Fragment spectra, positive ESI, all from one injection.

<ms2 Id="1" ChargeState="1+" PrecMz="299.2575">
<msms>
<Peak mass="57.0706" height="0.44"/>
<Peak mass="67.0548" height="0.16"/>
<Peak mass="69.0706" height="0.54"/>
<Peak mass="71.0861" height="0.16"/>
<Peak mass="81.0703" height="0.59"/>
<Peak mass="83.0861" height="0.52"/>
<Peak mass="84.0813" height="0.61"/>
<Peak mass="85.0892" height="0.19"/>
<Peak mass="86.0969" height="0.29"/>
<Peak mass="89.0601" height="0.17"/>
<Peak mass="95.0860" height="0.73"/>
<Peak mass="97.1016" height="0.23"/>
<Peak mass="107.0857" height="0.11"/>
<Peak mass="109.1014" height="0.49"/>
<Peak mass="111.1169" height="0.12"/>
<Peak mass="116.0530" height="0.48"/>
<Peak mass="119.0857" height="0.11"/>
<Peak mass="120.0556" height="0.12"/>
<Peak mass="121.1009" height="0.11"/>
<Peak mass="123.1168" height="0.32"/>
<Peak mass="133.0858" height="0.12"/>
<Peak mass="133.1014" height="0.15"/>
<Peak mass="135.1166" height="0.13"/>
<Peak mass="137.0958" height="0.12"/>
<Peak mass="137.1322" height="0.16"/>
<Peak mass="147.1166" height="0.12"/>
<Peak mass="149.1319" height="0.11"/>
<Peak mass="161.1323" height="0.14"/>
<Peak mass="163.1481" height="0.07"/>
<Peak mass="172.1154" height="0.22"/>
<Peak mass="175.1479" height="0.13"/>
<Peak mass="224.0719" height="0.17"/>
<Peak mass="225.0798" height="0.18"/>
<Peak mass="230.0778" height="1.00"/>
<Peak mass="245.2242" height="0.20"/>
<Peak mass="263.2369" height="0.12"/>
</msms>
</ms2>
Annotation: Losses from the precursor: 2 H2O to 263.2369. Low-mass fragments fit 137.1322 C10H17+, 123.1168 C9H15+, 111.1169 C8H15+, 109.1014 C8H13+, 97.1016 C7H13+, 95.0860 C7H11+, 89.0601 C4H9O2+, 86.0969 C5H12N+, 84.0813 C5H10N+, 83.0861 C6H11+, 81.0703 C6H9+, 71.0861 C5H11+, 69.0706 C5H9+, 67.0548 C5H7+, 57.0706 C4H9+. Commonly read as 89.0601 (polyethylene glycol unit), 86.0969 (leucine or isoleucine immonium), 84.0813 (lysine or pipecolate immonium), though other structures fit. No confident formula. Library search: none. Elutes at 35.5 min.

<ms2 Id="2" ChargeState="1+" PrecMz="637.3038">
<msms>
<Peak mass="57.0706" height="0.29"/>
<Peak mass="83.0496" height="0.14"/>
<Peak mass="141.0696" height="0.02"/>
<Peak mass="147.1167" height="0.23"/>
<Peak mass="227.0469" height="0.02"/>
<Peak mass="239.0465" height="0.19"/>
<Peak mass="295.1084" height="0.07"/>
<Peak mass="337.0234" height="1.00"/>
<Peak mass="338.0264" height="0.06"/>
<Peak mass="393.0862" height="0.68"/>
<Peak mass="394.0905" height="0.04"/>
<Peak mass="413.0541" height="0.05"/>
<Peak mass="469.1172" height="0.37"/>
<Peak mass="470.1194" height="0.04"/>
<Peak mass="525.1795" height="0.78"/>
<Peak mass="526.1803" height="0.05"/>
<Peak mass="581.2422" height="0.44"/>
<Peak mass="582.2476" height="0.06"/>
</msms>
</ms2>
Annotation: Tentatively CC(C)(C)c1ccc(OP2(=O)OCC3(CO2)COP(=O)(Oc2ccc(C(C)(C)C)cc2C(C)(C)C)OC3)c(C(C)(C)C)c1 or a related isomer (C33H50O8P2, [M+H]+). Elutes at 35.5 min.
Peaks: m/z 57.0706 C4H9+ | m/z 83.0496 C5H7O+ | m/z 147.1167 C11H15+ | m/z 239.0465 C11H12O4P+ | m/z 295.1084 C8H25O7P2+ | m/z 337.0234 C11H15O8P2+ | m/z 393.0862 C15H23O8P2+ | m/z 469.1172 C21H27O8P2+ | m/z 525.1795 C25H35O8P2+ | m/z 581.2422 C29H43O8P2+ (loss of C4H8)
Ranked candidates for C33H50O8P2 [M+H]+: CC(C)(C)c1ccc(OP2(=O)OCC3(CO2)COP(=O)(Oc2ccc(C(C)(C)C)cc2C(C)(C)C)OC3)c(C(C)(C)C)c1: 43% | something else: 57%

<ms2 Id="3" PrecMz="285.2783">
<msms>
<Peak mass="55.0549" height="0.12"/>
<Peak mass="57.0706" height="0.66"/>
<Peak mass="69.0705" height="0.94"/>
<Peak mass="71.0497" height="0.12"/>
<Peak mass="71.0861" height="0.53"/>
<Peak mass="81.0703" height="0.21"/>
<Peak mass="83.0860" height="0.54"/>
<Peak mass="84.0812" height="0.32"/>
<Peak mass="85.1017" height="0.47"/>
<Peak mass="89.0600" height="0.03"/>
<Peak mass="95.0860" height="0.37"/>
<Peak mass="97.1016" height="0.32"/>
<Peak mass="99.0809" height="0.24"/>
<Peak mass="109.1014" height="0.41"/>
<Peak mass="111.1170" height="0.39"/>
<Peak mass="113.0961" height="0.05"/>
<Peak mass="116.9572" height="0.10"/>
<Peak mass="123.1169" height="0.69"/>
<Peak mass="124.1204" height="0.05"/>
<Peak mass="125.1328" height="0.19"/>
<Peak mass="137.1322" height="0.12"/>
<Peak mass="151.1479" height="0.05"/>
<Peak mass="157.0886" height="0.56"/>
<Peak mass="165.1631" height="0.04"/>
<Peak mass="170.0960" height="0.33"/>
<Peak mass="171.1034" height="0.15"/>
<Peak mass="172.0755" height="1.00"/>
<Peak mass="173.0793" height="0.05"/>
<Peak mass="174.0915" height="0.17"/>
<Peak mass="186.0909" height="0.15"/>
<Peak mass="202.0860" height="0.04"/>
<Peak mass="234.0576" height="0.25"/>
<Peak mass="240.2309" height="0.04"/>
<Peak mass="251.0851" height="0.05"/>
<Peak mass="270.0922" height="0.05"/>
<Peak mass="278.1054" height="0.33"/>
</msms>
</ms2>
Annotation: Low-mass fragments fit 125.1328 C9H17+, 111.1170 C8H15+, 99.0809 C6H11O+, 97.1016 C7H13+, 85.1017 C6H13+, 84.0812 C5H10N+, 83.0860 C6H11+, 81.0703 C6H9+, 71.0861 C5H11+, 71.0497 C4H7O+, 69.0705 C5H9+, 57.0706 C4H9+, 55.0549 C4H7+. Commonly read as 84.0812 (lysine or pipecolate immonium), though other structures fit. No confident formula. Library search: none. Elutes at 35.5 min.

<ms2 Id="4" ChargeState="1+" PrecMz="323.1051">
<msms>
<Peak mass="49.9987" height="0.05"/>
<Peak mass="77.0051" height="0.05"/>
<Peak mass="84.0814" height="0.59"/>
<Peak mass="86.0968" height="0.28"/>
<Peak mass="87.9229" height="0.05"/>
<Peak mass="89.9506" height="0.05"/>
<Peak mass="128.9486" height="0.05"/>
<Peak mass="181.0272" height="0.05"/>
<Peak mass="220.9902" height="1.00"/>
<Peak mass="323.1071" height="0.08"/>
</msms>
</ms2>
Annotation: Tentative composition C15H19N2O4S+. Elutes at 35.5 min.
Peaks: m/z 77.0051 C2H5OS+ | m/z 84.0814 C5H10N+ | m/z 86.0968 C5H12N+ | m/z 181.0272 C4H9N2O4S+ | m/z 323.1071 C15H19N2O4S+ (precursor)

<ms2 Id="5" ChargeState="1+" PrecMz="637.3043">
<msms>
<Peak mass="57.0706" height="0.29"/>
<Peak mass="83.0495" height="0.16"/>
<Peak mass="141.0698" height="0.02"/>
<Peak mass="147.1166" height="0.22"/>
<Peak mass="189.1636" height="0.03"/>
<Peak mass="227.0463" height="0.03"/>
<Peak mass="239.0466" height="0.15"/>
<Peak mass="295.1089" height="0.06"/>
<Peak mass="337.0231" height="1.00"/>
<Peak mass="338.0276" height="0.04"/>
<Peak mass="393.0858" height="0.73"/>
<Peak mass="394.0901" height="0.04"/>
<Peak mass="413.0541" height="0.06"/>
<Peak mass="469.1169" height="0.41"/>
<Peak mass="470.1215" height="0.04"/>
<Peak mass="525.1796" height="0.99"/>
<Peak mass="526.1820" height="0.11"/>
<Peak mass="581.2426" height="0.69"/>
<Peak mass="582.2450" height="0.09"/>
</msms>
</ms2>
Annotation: Tentative composition C33H51O8P2+. Elutes at 35.5 min.
Peaks: m/z 57.0706 C4H9+ | m/z 83.0495 C5H7O+ | m/z 147.1166 C11H15+ | m/z 239.0466 C11H12O4P+ | m/z 337.0231 C11H15O8P2+ | m/z 393.0858 C15H23O8P2+ | m/z 469.1169 C21H27O8P2+ | m/z 525.1796 C25H35O8P2+ | m/z 581.2426 C29H43O8P2+ (loss of C4H8)
Ranked candidates for C33H50O8P2 [M+H]+: CC(C)(C)c1ccc(OP2(=O)OCC3(CO2)COP(=O)(Oc2ccc(C(C)(C)C)cc2C(C)(C)C)OC3)c(C(C)(C)C)c1: 31% | something else: 69%

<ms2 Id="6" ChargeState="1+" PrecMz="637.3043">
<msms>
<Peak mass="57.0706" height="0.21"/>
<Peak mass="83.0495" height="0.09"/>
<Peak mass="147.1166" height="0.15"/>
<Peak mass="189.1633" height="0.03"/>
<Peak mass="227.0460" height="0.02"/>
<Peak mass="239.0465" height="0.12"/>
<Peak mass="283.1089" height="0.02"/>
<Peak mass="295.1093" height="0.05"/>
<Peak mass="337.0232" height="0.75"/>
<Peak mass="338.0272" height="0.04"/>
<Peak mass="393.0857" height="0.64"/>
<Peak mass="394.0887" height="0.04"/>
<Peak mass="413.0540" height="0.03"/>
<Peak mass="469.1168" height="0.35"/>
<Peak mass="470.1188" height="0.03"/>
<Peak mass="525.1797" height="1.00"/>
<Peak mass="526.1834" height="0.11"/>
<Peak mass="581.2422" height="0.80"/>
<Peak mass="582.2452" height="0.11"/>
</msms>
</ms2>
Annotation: Tentative composition C33H51O8P2+. Elutes at 35.5 min.
Peaks: m/z 57.0706 C4H9+ | m/z 83.0495 C5H7O+ | m/z 147.1166 C11H15+ | m/z 239.0465 C11H12O4P+ | m/z 295.1093 C15H20O4P+ | m/z 337.0232 C11H15O8P2+ | m/z 393.0857 C15H23O8P2+ | m/z 469.1168 C21H27O8P2+ | m/z 525.1797 C25H35O8P2+ | m/z 581.2422 C29H43O8P2+ (loss of C4H8)
Ranked candidates for C33H50O8P2 [M+H]+: CC(C)(C)c1ccc(OP2(=O)OCC3(CO2)COP(=O)(Oc2ccc(C(C)(C)C)cc2C(C)(C)C)OC3)c(C(C)(C)C)c1: 31% | something else: 69%

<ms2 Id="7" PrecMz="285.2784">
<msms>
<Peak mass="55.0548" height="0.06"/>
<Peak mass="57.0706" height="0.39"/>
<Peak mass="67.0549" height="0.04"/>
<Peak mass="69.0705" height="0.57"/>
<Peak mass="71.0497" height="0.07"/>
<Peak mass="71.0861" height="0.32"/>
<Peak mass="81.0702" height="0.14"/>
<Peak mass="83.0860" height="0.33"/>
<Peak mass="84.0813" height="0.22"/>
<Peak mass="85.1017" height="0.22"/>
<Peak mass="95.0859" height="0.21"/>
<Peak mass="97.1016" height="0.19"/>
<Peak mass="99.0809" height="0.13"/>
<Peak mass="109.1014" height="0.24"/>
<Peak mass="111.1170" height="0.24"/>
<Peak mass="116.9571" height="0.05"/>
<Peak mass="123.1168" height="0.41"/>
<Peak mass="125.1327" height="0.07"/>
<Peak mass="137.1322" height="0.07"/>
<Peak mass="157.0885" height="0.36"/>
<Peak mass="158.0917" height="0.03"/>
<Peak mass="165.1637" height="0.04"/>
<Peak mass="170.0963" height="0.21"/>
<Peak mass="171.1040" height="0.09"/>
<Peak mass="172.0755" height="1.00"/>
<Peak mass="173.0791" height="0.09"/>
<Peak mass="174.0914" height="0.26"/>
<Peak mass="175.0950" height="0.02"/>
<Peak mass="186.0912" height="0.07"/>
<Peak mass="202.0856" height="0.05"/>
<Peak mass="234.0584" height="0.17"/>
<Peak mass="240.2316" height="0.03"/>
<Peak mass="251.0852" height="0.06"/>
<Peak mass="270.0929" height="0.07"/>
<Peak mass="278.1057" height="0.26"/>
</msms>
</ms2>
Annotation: Low-mass fragments fit 125.1327 C9H17+, 111.1170 C8H15+, 99.0809 C6H11O+, 97.1016 C7H13+, 85.1017 C6H13+, 84.0813 C5H10N+, 83.0860 C6H11+, 81.0702 C6H9+, 71.0861 C5H11+, 71.0497 C4H7O+, 69.0705 C5H9+, 57.0706 C4H9+, 55.0548 C4H7+. Commonly read as 84.0813 (lysine or pipecolate immonium), though other structures fit. No confident formula. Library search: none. Elutes at 35.5 min.

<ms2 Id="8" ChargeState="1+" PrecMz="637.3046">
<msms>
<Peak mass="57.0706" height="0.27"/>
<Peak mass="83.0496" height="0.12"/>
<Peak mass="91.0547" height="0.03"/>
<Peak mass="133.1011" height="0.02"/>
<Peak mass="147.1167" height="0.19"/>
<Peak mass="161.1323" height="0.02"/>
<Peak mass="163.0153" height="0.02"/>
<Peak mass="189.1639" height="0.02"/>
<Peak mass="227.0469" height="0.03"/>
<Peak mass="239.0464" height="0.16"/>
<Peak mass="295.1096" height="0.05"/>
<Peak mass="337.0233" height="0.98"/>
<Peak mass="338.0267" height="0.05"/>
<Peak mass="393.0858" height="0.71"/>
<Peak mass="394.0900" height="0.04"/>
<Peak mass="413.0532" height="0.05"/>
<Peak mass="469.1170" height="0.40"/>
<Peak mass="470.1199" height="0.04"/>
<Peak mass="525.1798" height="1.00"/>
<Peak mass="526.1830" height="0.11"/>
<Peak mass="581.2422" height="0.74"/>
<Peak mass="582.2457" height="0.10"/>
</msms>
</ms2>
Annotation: Tentative composition C33H51O8P2+. Elutes at 35.5 min.
Peaks: m/z 57.0706 C4H9+ | m/z 83.0496 C5H7O+ | m/z 147.1167 C11H15+ | m/z 239.0464 C11H12O4P+ | m/z 295.1096 C15H20O4P+ | m/z 337.0233 C11H15O8P2+ | m/z 393.0858 C15H23O8P2+ | m/z 469.1170 C21H27O8P2+ | m/z 525.1798 C25H35O8P2+ | m/z 581.2422 C29H43O8P2+ (loss of C4H8)
Ranked candidates for C33H50O8P2 [M+H]+: CC(C)(C)c1ccc(OP2(=O)OCC3(CO2)COP(=O)(Oc2ccc(C(C)(C)C)cc2C(C)(C)C)OC3)c(C(C)(C)C)c1: 31% | something else: 69%

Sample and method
Source given for the study: environmental samples
Method: carboxylic derivatization
Study: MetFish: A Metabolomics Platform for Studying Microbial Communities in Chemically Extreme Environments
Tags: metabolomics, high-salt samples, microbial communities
